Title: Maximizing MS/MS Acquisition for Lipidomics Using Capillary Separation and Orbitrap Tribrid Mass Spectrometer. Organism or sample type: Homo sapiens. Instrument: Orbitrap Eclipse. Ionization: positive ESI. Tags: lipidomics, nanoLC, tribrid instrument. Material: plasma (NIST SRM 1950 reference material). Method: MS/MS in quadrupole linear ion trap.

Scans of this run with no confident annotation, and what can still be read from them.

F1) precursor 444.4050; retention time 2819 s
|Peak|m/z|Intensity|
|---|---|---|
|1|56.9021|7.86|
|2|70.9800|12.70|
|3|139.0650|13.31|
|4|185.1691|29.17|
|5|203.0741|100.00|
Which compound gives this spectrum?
Best ion formula, uncertain: C26H54NO4+. This scan alone may not settle the call.

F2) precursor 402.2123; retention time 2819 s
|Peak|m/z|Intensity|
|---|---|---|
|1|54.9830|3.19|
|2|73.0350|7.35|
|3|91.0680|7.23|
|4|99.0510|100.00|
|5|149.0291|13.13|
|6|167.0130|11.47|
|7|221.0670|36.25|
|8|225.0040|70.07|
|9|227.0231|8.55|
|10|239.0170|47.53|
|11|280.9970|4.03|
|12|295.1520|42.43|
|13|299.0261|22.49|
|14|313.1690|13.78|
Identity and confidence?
Likely siloxane background ion. This scan alone may not settle the call. (p = 0.93)

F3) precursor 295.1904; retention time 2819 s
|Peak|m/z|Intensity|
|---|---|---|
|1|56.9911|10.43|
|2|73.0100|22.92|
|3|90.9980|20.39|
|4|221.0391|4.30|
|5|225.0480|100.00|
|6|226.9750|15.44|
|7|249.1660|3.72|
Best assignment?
Likely siloxane background ion. This scan alone may not settle the call. (p = 0.93)

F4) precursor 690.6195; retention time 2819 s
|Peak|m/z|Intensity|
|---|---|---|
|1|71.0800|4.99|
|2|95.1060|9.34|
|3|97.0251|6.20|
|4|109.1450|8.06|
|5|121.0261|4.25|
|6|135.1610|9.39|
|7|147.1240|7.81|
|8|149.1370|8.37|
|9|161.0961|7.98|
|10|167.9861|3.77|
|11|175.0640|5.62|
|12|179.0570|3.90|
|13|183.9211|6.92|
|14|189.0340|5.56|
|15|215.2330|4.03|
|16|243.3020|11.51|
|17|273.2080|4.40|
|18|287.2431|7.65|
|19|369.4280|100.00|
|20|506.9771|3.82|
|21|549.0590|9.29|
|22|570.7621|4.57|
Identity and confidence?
Best ion formula, uncertain: C47H80NO2+. This scan alone may not settle the call. Some main peaks are unassigned, so the spectrum may be mixed.

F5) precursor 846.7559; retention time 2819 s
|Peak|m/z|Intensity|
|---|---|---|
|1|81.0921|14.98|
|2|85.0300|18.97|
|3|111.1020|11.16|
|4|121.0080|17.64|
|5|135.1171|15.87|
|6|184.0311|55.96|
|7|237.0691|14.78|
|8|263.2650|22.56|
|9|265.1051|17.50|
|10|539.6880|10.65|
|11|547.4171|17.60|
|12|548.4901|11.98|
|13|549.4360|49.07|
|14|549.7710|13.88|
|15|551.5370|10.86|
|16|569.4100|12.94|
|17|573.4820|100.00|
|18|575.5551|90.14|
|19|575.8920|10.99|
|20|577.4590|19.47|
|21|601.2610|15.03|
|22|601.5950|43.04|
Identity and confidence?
Best ion formula, uncertain: C53H100NO6+. Some main peaks are unassigned, so the spectrum may be mixed.

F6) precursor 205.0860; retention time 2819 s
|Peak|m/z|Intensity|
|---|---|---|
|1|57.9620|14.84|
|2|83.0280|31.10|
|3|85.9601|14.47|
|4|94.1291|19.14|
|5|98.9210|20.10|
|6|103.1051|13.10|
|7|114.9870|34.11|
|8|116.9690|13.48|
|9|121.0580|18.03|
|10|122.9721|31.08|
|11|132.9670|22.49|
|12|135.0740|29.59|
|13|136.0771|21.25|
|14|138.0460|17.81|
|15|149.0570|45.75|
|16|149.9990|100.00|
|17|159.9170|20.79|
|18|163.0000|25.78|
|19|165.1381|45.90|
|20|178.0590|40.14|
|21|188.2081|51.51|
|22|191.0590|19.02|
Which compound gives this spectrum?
Best ion formula, uncertain: C12H13O3+. Some main peaks are unassigned, so the spectrum may be mixed.

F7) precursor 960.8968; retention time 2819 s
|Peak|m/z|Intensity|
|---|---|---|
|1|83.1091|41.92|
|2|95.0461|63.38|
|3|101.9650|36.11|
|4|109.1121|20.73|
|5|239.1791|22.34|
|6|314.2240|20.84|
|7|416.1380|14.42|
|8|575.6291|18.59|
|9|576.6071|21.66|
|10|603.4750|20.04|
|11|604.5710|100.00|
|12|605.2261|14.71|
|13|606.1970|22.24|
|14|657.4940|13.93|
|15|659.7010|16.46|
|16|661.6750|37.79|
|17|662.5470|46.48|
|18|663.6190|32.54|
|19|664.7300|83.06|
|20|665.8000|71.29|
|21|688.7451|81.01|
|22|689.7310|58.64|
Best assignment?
Best ion formula, uncertain: C61H118NO6+.

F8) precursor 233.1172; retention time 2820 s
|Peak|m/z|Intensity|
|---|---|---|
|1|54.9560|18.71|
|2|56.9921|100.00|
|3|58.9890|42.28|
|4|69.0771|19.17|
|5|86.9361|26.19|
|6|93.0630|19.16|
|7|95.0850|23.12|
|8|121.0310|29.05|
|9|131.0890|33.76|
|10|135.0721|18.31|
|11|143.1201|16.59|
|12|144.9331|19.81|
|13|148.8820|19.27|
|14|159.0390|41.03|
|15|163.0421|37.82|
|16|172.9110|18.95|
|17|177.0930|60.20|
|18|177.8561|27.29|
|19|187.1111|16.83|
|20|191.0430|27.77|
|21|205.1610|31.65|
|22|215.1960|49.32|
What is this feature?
Mass differences fit CH2O2 to 187.1111. No confident formula. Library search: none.

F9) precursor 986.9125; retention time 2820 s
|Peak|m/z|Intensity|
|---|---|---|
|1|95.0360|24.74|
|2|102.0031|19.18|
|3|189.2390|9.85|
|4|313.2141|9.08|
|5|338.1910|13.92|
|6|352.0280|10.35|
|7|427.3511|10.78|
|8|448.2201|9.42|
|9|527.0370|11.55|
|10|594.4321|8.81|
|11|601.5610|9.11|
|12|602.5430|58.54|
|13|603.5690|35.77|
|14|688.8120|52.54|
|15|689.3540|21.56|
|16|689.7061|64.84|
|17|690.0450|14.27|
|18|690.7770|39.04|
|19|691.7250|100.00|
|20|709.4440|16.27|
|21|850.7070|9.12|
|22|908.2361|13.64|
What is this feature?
Best ion formula, uncertain: C63H120NO6+.

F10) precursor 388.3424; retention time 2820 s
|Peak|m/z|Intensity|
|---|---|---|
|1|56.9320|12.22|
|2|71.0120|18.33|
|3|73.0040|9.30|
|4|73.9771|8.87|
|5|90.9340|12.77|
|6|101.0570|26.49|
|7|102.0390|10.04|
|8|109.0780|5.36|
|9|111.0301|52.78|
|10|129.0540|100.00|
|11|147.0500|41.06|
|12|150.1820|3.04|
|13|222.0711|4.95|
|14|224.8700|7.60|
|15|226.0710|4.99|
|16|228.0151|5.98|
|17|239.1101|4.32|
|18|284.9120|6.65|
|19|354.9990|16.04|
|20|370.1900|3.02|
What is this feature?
Best ion formula, uncertain: C22H46NO4+.

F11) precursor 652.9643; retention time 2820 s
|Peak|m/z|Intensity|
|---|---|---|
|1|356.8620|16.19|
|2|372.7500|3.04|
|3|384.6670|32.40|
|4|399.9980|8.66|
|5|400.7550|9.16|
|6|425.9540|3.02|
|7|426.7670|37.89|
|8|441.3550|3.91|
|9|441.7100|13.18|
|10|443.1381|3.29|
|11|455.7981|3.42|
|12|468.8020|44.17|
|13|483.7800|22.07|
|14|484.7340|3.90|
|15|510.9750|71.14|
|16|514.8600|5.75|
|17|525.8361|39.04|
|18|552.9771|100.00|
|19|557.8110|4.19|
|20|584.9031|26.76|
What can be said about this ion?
Likely inorganic or metal-containing ion. (p = 0.65)

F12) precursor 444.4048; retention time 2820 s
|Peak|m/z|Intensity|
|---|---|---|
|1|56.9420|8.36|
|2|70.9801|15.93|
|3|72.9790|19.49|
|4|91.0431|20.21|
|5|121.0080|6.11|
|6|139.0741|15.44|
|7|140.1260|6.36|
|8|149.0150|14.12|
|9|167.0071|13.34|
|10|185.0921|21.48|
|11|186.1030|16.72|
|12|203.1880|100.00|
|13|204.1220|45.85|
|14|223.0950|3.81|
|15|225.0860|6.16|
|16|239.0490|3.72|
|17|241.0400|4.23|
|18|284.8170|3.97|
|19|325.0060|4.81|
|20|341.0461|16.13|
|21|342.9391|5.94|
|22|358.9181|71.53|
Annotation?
Best ion formula, uncertain: C26H54NO4+.

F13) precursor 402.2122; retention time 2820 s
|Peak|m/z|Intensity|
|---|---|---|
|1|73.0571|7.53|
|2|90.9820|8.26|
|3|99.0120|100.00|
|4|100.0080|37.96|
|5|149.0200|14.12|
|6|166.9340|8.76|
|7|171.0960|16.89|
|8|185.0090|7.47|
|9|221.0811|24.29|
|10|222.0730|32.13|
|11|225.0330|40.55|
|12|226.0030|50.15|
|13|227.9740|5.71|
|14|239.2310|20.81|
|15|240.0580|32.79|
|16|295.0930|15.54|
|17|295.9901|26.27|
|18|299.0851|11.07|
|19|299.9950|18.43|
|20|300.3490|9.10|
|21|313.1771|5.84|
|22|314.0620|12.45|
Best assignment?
Likely siloxane background ion. This scan alone may not settle the call. (p = 0.93)

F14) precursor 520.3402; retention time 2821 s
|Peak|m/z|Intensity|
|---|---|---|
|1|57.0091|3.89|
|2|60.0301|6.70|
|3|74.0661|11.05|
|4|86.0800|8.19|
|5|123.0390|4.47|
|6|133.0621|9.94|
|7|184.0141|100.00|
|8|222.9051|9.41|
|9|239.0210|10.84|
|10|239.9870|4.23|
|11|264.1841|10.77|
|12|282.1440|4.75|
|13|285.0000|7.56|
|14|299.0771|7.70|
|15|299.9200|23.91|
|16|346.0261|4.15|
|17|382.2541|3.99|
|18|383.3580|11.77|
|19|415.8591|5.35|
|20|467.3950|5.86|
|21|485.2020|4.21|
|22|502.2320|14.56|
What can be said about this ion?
Best ion formula, uncertain: C26H51NO7P+. This scan alone may not settle the call.

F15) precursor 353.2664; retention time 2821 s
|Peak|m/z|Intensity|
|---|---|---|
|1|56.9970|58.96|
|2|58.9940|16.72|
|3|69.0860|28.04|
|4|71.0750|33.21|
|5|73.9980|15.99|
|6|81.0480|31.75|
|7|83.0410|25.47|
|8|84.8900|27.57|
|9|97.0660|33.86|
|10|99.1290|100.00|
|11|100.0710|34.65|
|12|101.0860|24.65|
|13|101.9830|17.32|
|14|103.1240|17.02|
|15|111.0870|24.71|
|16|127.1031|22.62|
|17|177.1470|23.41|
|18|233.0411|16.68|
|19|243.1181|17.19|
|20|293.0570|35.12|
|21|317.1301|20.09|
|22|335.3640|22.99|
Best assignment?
No confident formula. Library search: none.

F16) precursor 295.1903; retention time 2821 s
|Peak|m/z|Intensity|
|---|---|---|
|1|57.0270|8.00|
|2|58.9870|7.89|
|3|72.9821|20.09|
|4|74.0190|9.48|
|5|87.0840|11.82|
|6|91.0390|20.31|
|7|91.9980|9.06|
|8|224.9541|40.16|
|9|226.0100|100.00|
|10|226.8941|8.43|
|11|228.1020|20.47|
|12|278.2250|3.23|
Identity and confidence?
Likely siloxane background ion. This scan alone may not settle the call. (p = 0.93)

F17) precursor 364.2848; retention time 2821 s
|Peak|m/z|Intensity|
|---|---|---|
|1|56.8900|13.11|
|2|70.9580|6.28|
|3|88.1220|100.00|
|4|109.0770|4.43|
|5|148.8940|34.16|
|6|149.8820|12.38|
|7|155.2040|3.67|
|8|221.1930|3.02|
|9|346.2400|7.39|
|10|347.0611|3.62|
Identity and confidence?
Best ion formula, uncertain: C22H38NO3+. This scan alone may not settle the call. Some main peaks are unassigned, so the spectrum may be mixed.

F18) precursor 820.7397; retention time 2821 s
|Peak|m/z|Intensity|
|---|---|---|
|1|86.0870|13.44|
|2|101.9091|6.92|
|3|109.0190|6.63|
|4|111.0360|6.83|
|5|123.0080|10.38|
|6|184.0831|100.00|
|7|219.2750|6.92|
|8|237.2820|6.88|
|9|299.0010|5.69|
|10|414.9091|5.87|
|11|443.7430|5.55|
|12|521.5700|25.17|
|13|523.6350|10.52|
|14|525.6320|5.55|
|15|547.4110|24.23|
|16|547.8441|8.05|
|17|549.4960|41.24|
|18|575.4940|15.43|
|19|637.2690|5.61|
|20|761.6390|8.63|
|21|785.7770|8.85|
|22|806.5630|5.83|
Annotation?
Best ion formula, uncertain: C51H98NO6+.

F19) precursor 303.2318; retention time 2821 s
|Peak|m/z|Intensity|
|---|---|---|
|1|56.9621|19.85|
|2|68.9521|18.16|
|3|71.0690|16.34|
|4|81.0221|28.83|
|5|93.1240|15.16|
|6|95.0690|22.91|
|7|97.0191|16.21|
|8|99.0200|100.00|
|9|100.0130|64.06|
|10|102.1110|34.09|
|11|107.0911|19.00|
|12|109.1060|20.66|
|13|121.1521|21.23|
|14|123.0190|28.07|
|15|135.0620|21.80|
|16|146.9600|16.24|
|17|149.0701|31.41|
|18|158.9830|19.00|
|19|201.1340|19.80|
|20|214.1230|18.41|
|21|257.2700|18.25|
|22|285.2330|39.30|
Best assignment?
Best ion formula, uncertain: C20H31O2+. Some main peaks are unassigned, so the spectrum may be mixed.

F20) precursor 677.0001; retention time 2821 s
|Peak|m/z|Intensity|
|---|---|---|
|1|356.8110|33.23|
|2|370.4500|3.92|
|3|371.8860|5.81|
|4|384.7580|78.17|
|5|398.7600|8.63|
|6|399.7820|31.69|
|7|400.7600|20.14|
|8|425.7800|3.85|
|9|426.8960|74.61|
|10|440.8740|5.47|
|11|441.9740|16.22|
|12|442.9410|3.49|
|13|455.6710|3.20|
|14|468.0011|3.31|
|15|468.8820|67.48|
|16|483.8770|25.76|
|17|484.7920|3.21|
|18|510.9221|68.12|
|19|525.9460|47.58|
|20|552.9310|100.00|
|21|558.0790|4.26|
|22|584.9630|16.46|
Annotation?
Likely inorganic or metal-containing ion. (p = 0.65)

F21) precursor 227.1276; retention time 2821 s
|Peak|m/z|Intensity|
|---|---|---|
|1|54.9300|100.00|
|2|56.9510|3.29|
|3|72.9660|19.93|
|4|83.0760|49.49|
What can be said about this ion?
The ion is C12H19O4+. This scan alone may not settle the call. Some main peaks are unassigned, so the spectrum may be mixed.

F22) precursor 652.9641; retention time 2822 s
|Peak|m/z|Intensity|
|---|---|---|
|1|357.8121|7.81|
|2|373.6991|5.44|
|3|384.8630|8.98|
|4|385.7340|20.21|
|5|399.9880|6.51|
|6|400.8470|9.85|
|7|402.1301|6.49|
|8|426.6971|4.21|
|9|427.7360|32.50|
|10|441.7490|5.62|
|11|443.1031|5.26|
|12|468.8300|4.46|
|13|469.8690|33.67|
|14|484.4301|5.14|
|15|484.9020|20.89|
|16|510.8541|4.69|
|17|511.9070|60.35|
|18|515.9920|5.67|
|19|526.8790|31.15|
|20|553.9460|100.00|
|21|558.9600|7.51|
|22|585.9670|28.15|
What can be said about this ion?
Likely inorganic or metal-containing ion. (p = 0.65)
